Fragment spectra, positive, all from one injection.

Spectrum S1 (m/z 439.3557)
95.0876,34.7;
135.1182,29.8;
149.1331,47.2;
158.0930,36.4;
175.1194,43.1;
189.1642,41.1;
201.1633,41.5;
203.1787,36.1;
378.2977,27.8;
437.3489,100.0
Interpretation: Best ion formula, uncertain: C30H47O2+. A better scan would help confirm this. tR 6.5 min.

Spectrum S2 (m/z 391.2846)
121.1021,36.6 <C9H13+>;
147.1158,50.9;
159.1166,54.6 <C12H15+>;
161.1325,53.1 <C12H17+>;
213.1636,39.7 <C16H21+>;
215.1790,98.4 <C16H23+>;
309.2579,52.7 <C23H33+ loss of CH6O4>;
327.2693,86.4 <C23H35O+ loss of CH2O2 + H2O>;
337.2532,45.6 <C24H33O+ loss of 3 H2O>;
355.2621,100.0
Interpretation: The ion is C24H39O4+. Likely class: Steroids and steroid derivatives. Estimated probability 1.00. tR 5.8 min.

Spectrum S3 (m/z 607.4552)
165.0924,1.9;
293.2066,3.9;
337.2355,33.2 <C18H34NaO4+>;
338.2376,6.4;
355.2346,3.6;
356.2336,1.1;
373.2251,1.9;
481.3631,1.1;
605.4241,4.3;
607.4551,100.0 <C34H64NaO7+ precursor>
Interpretation: Best ion formula, uncertain: C34H64NaO7+. tR 7.7 min.

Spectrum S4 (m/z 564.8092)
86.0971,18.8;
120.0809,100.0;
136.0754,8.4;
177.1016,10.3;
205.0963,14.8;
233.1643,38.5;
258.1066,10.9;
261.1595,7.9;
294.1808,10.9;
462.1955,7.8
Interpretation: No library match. No confident formula. Small ions: 86.0971 C5H12N+. Commonly read as 86.0971 (leucine or isoleucine immonium), though other structures fit. tR 4.5 min.

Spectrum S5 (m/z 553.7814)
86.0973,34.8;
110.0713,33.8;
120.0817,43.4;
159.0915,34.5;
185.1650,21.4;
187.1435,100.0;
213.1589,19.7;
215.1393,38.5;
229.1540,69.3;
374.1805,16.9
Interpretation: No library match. No confident formula. Small ions: 159.0915 C10H11N2+, 110.0713 C5H8N3+. Commonly read as 159.0915 (tryptophan immonium), 110.0713 (histidine immonium), though other structures fit. tR 4.3 min.

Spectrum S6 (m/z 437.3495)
95.0865,6.9 <C7H11+>;
112.0874,8.8 <C5H10N3+>;
116.0709,18.7 <C5H10NO2+>;
158.0928,43.9 <C6H12N3O2+>;
175.1193,33.0 <C6H15N4O2+>;
189.1645,8.9 <C14H21+>;
205.1940,6.3;
378.2994,15.7 <C21H38N4O2+•>;
420.3242,13.1 <C24H42N3O3+ loss of NH3>;
437.3495,100.0 <C24H45N4O3+ precursor>
Interpretation: Probably FA 18:2 amide of arginine, C24H44N4O3, as [M+H]+. Estimated probability 0.77. tR 6.4 min.

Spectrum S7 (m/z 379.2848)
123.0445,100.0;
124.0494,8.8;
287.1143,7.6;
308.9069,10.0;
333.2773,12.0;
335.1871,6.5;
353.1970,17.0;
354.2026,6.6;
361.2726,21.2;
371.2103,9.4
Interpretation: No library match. Tentative formulas, best first: C23H39O4+ (score 0.64, explains 24%). Small ions: 123.0445 C7H7O2+. tR 7.4 min.

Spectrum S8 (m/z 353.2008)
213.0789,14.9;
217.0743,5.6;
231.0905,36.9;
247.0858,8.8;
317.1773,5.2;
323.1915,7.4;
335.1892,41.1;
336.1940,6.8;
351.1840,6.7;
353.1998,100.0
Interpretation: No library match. No confident formula. Neutral losses: CH2O to 323.1915. tR 5.9 min.

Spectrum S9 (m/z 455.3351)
112.0290,1.2;
115.0370,16.2 <C3H8NaO3+>;
147.1170,1.4 <C11H15+>;
189.1628,1.2;
363.2840,3.1;
369.2499,1.2;
387.2640,1.6;
388.2615,1.2;
405.2708,1.4;
455.3339,100.0 <C24H48NaO6+ precursor>
Interpretation: Likely formula C24H48O6 ([M+Na]+, ion C24H48NaO6+). A better scan would help confirm this. Estimated probability 0.79. tR 7.5 min.

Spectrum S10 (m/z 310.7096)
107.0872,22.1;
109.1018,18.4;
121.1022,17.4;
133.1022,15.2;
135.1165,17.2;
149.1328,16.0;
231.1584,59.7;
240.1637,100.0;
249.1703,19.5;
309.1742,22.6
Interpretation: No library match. No confident formula. Small ions: 109.1018 C8H13+. tR 7.6 min.

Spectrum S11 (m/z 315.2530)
81.0715,61.5;
93.0711,33.1 <C7H9+>;
95.0867,100.0 <C7H11+>;
107.0862,33.5 <C8H11+>;
109.1020,77.2 <C8H13+>;
121.1014,39.4 <C9H13+>;
123.1172,26.6 <C9H15+>;
133.1016,25.6 <C10H13+>;
135.1174,39.2 <C10H15+>;
161.1329,27.9 <C12H17+>
Interpretation: Likely formula C18H34O4 ([M+H]+, ion C18H35O4+). Estimated probability 0.90. tR 5.9 min.
Possible structures for C18H34O4 [M+H]+ (probability): 18-hydroxy-(9,10)-epoxy-octadecanoate, O=C(O)CCCCCCCC1OC1CCCCCCCCO 11% | not listed 89%

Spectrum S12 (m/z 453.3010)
109.1014,17.1 <C8H13+>;
111.0809,32.0 <C7H11O+>;
123.0811,100.0 <C8H11O+>;
133.1010,14.7 <C10H13+>;
161.1328,16.1 <C12H17+>;
175.1511,15.5;
187.1490,15.7 <C14H19+>;
191.1432,14.5 <C13H19O+>;
201.1651,14.4 <C15H21+>;
391.2961,17.2
Interpretation: The ion is C29H41O4+. A better scan would help confirm this. Estimated probability 0.95. tR 6.7 min.

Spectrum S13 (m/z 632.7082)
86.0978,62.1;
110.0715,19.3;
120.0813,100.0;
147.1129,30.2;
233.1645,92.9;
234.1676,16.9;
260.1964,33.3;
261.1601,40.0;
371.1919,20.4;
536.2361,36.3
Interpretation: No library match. No confident formula. Small ions: 147.1129 C6H15N2O2+, 110.0715 C5H8N3+. Commonly read as 110.0715 (histidine immonium), though other structures fit. tR 4.6 min.

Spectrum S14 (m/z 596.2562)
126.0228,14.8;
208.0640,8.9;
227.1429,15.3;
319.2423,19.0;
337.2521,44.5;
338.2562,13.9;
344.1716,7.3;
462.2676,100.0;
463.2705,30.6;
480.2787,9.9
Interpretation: The ion is C26H46NO10S2+. tR 4.6 min.

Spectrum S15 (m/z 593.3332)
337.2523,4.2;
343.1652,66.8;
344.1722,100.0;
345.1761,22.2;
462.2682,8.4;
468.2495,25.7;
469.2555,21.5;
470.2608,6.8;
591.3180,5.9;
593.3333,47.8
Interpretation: Likely formula C33H44N4O6 ([M+H]+, ion C33H45N4O6+). tR 4.5 min.

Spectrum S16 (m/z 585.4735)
95.0867,11.0 <C7H11+>;
123.1173,8.6 <C9H15+>;
217.1949,7.9 <C16H25+>;
235.2036,8.2;
261.2213,26.6 <C18H29O+>;
279.2316,100.0 <C18H31O2+>;
280.2353,20.0;
297.2439,20.5 <C18H33O3+>;
561.3474,14.9;
567.4636,8.8 <C34H63O6+ loss of H2O>
Interpretation: Best ion formula, uncertain: C34H65O7+. tR 7.6 min.

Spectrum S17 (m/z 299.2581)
81.0715,59.9;
83.0873,38.8;
93.0709,35.4 <C7H9+>;
95.0866,100.0 <C7H11+>;
107.0863,41.8 <C8H11+>;
109.1017,60.8 <C8H13+>;
121.1016,45.6 <C9H13+>;
133.1013,44.1 <C10H13+>;
135.1169,39.5 <C10H15+>;
147.1169,38.6 <C11H15+>
Interpretation: Tentatively the lipid FA 18:1;O (C18H34O3, [M+H]+). Estimated probability 0.51. tR 6.9 min.

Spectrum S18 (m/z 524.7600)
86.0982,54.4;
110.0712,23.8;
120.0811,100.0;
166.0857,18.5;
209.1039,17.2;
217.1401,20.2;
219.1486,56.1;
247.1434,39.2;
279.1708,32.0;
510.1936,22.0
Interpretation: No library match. No confident formula. Small ions: 110.0712 C5H8N3+. Commonly read as 110.0712 (histidine immonium), though other structures fit. tR 4.5 min.

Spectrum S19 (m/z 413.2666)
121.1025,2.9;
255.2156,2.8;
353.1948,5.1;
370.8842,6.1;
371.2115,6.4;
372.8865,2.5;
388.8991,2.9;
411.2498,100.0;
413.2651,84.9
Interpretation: Best ion formula, uncertain: C24H38NaO4+. A better scan would help confirm this. tR 6.0 min.

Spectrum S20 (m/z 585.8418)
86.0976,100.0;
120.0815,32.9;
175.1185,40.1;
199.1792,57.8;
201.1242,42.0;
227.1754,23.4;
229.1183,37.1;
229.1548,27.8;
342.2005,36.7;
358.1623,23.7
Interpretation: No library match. No confident formula. tR 4.6 min.

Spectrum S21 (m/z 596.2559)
126.0223,16.4 <C2H8NO3S+>;
208.0630,10.5;
227.1434,16.1 <C16H19O+>;
319.2422,17.6 <C24H31+>;
337.2524,44.6 <C24H33O+>;
338.2552,13.8;
344.1742,16.9 <C13H30NO7S+>;
462.2666,100.0;
463.2704,29.1;
480.2751,9.5
Interpretation: Tentatively 3-Sulfocholyltaurine, CC(CCC(=O)NCCS(=O)(=O)O)C1CCC2C3C(O)CC4CC(OS(=O)(=O)O)CCC4(C)C3CC(O)C12C or a related isomer (C26H45NO10S2, [M+H]+). Likely class: Steroids and steroid derivatives. Estimated probability 0.52. tR 4.6 min.
Possible structures for C26H45NO10S2 [M+H]+ (probability): 3-Sulfocholyltaurine, CC(CCC(=O)NCCS(=O)(=O)O)C1CCC2C3C(O)CC4CC(OS(=O)(=O)O)CCC4(C)C3CC(O)C12C 40% | CC(CCC(=O)NCCS(=O)(=O)O)C1CCC2C3C(OS(=O)(=O)O)CC4CC(O)CCC4(C)C3CC(O)C12C 13% | CC(CCC(=O)NCCS(=O)(=O)O)C1CCC2C3C(OS(=O)(=O)O)C(O)C4CC(O)CCC4(C)C3CCC12C 6% | not listed 41%

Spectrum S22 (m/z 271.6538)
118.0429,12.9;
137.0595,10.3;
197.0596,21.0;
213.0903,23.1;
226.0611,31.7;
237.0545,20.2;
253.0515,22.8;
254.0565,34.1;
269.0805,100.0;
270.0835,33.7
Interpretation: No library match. No confident formula. tR 5.1 min.

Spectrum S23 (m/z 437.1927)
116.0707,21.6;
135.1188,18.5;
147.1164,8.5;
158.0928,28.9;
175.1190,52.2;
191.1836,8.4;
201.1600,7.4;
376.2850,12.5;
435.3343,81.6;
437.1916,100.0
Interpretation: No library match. No confident formula. Small ions: 158.0928 C6H12N3O2+, 116.0707 C5H10NO2+. tR 6.1 min.

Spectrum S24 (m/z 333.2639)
81.0713,45.4;
93.0708,43.9 <C7H9+>;
95.0871,100.0;
107.0860,34.7 <C8H11+>;
109.1015,71.9 <C8H13+>;
121.1016,54.6 <C9H13+>;
123.1177,31.7 <C9H15+>;
135.1165,62.5 <C10H15+>;
261.2211,49.3 <C18H29O+ loss of H8O4>;
279.2326,70.5 <C18H31O2+ loss of 3 H2O>
Interpretation: Likely formula C18H36O5 ([M+H]+, ion C18H37O5+). Likely class: Fatty Acyls. Estimated probability 0.97. tR 5.0 min.

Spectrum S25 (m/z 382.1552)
182.0499,100.0 <C6H8N5S+>;
183.0522,10.4;
184.0466,4.4 <C5H6N5O3+>;
194.0487,23.2 <C6H12NO4S+>;
195.0478,2.8;
250.1121,71.7 <C11H16N5S+ from *n1cnc2c(NCC=C(C)C)nc(SC)nc21>;
251.1156,9.0;
252.1104,2.4;
380.2740,2.8;
382.1570,7.4 <C16H24N5O4S+ precursor>
Interpretation: Likely CSc1nc(NCC=C(C)C)c2ncn(C3OC(CO)C(O)C3O)c2n1 (C16H23N5O4S, [M+H]+). Likely class: Purine nucleosides. Estimated probability 0.75. tR 4.9 min.
Possible structures for C16H23N5O4S [M+H]+ (probability): CSc1nc(NCC=C(C)C)c2ncn(C3OC(CO)C(O)C3O)c2n1 75% | not listed 25%

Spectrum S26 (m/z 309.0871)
205.0750,4.9;
206.0832,13.7;
207.0857,8.1;
217.0755,3.6;
234.0772,6.4;
235.0856,8.8;
263.0815,100.0 <C16H11N2O2+ loss of CH2O2>;
264.0846,13.9;
281.0928,13.5 <C16H13N2O3+ loss of CO>;
309.0877,5.5 <C17H13N2O4+ precursor>
Interpretation: Best ion formula, uncertain: C17H13N2O4+. This spectrum alone may not be enough to confirm it. Estimated probability 0.71. tR 4.5 min.
Possible structures for C17H12N2O4 [M+H]+ (probability): Flazin, O=C(O)c1cc2c([nH]c3ccccc32)c(-c2ccc(CO)o2)n1 27% | Chaetominedione, O=c1[nH]c(=O)c(-c2ccc(CO)o2)c2[nH]c3ccccc3cc1-2 5% | not listed 68%

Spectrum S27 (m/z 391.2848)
133.1012,34.9 <C10H13+>;
145.1012,84.9 <C11H13+>;
147.1162,100.0 <C11H15+>;
161.1327,35.3 <C12H17+>;
199.1483,45.8 <C15H19+>;
213.1644,46.9 <C16H21+>;
215.1779,31.2;
309.2583,91.0 <C23H33+ loss of CH6O4>;
325.2522,70.8 <C23H33O+ loss of CH6O3>;
355.2614,49.9
Interpretation: [M+H]+ of C24H38O4; best candidate, uncertain: 12-Ketolithocholic acid, CC(CCC(=O)O)C1CCC2C3CCC4CC(O)CCC4(C)C3CC(=O)C12C. Likely class: Steroids and steroid derivatives. Estimated probability 0.52. tR 6.1 min.
Possible structures for C24H38O4 [M+H]+ (probability): 12-Ketolithocholic acid, CC(CCC(=O)O)C1CCC2C3CCC4CC(O)CCC4(C)C3CC(=O)C12C 52% | 7beta-Hydroxy-12-oxo-5beta-cholan-24-oic Acid, CC(CCC(=O)O)C1CCC2C3C(O)CC4CCCCC4(C)C3CC(=O)C12C 4% | not listed 44%

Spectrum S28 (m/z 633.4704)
319.2250,10.6 <C18H32NaO3+>;
320.2278,1.8;
335.1955,1.3;
337.2348,100.0 <C18H34NaO4+>;
338.2380,19.3;
339.2336,1.6;
355.2370,1.3;
631.4600,1.5;
633.4700,28.4 <C36H66NaO7+ precursor>
Interpretation: Likely formula C36H66O7 ([M+Na]+, ion C36H66NaO7+). Estimated probability 0.71. tR 8.0 min.
Possible structures for C36H66O7 [M+Na]+ (probability): CCCCCC=CCC(O)C(O)CCCCCCCC(=O)OC(CCCCCCCC(=O)O)C(O)CC=CCCCCC (in silico) 6% | CCCCCC=CCC(O)C(O)CCCCCCCC(=O)OC(CC=CCCCCC)C(O)CCCCCCCC(=O)O (in silico) 3% | CCCCCCC(O)CC=CCCCCCCC(O)C(=O)OC(CCCCCCC=CCC(O)CCCCCC)C(=O)O (in silico) 3% | not listed 88%

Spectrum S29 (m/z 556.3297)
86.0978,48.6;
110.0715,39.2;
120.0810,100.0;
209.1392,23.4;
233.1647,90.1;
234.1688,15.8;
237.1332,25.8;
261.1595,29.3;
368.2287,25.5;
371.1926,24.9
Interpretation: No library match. No confident formula. Small ions: 110.0715 C5H8N3+. Commonly read as 110.0715 (histidine immonium), though other structures fit. tR 4.5 min.

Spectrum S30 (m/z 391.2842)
145.1016,76.8 <C11H13+>;
147.1167,98.4 <C11H15+>;
159.1177,34.1 <C12H15+>;
161.1326,37.6 <C12H17+>;
199.1473,44.9;
213.1645,43.9 <C16H21+>;
215.1790,46.7 <C16H23+>;
309.2574,100.0 <C23H33+ loss of CH6O4>;
325.2519,82.8;
355.2635,66.7 <C24H35O2+ loss of 2 H2O>
Interpretation: [M+H]+ of C24H38O4; best candidate, uncertain: 12-Ketolithocholic acid, CC(CCC(=O)O)C1CCC2C3CCC4CC(O)CCC4(C)C3CC(=O)C12C. Likely class: Steroids and steroid derivatives. Estimated probability 0.52. tR 6.0 min.
Possible structures for C24H38O4 [M+H]+ (probability): 12-Ketolithocholic acid, CC(CCC(=O)O)C1CCC2C3CCC4CC(O)CCC4(C)C3CC(=O)C12C 52% | 7beta-Hydroxy-12-oxo-5beta-cholan-24-oic Acid, CC(CCC(=O)O)C1CCC2C3C(O)CC4CCCCC4(C)C3CC(=O)C12C 4% | not listed 44%

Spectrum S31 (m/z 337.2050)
95.0867,1.1 <C7H11+>;
121.1019,1.4 <C9H13+>;
123.0449,1.8;
128.9851,2.1 <C4H2ClN2O+>;
171.0318,1.2 <C7H8ClN2O+>;
257.1011,1.2;
319.1948,25.3 <C19H28ClN2+ loss of H2O>;
320.1979,5.0;
335.1888,4.0;
337.2051,100.0 <C19H30ClN2O+ precursor>
Interpretation: Best ion formula, uncertain: C19H30ClN2O+. A better scan would help confirm this. Estimated probability 0.73. tR 7.0 min.
Possible structures for C19H29ClN2O [M+H]+ (probability): CN1CCN(CC(c2cccc(Cl)c2)C2(O)CCCCC2)CC1 33% | not listed 67%

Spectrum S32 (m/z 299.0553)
119.0497,5.0 <C8H7O+>;
123.0070,10.5;
223.0380,3.5;
225.0533,3.5;
241.0493,12.2 <C14H9O4+ loss of C2H2O2>;
243.0594,3.4;
269.0449,16.1 <C15H9O5+ loss of CH2O>;
270.0465,4.2;
271.0578,3.8;
299.0555,100.0 <C16H11O6+ precursor>
Interpretation: Likely formula C16H10O6 ([M+H]+, ion C16H11O6+). A better scan would help confirm this. Estimated probability 0.76. tR 5.4 min.
Possible structures for C16H10O6 [M+H]+ (probability): Irilone, O=c1c(-c2ccc(O)cc2)coc2cc3c(c(O)c12)OCO3 26% | Kanzakiflavone 2, O=c1cc(-c2ccc(O)cc2)oc2cc3c(c(O)c12)OCO3 4% | Glyzaglabrin, O=c1c(-c2ccc3c(c2O)OCO3)coc2cc(O)ccc12 4% | 5-hydroxypseudobaptigenin, O=c1c(-c2ccc3c(c2)OCO3)coc2cc(O)cc(O)c12 4% | O=c1c(-c2cc3c(cc2O)OCO3)coc2cc(O)ccc12 3% | not listed 59%

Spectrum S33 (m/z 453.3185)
115.0367,17.1 <C3H8NaO3+>;
119.0863,2.3 <C9H11+>;
123.0830,2.5;
177.1674,2.3;
198.1273,3.3;
337.1977,2.4;
355.2161,3.1;
361.2686,2.5;
362.2766,1.6;
453.3178,100.0 <C24H46NaO6+ precursor>
Interpretation: Likely formula C24H46O6 ([M+Na]+, ion C24H46NaO6+). A better scan would help confirm this. Estimated probability 0.92. tR 7.1 min.

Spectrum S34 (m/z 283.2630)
69.0730,35.6;
81.0709,38.6 <C6H9+>;
93.0706,46.6 <C7H9+>;
95.0862,46.5 <C7H11+>;
97.0662,47.9;
97.1024,39.6;
107.0862,77.5 <C8H11+>;
121.1012,74.4 <C9H13+>;
135.1169,100.0 <C10H15+>;
149.1329,53.3 <C11H17+>
Interpretation: Likely formula C18H34O2 ([M+H]+, ion C18H35O2+). Likely class: Fatty Acyls. Estimated probability 0.86. tR 7.4 min.

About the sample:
Species: Mus musculus
Instrument: maXis
Preparation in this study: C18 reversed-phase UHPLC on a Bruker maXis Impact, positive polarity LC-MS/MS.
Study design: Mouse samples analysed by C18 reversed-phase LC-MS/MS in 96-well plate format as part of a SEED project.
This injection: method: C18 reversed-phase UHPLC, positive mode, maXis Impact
Title: SEED - select analysis files
Repository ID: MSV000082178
